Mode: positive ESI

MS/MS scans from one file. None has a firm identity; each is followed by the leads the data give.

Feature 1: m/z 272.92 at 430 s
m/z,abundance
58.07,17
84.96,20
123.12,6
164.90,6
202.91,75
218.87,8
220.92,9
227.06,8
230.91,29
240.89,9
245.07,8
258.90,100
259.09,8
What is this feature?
Likely inorganic or metal-containing ion.

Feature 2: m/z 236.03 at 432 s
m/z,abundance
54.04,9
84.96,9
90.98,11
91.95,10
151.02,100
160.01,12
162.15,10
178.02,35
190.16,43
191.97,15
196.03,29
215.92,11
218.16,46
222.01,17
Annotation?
Tentative composition C9H11NNaO3S+. This ion alone may not settle the call.

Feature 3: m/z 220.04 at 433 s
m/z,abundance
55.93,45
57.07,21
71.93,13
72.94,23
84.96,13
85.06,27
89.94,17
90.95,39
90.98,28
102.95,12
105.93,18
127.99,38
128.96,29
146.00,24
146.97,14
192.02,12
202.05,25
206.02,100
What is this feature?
Likely iron adduct ion: FeC8H15NONa+.
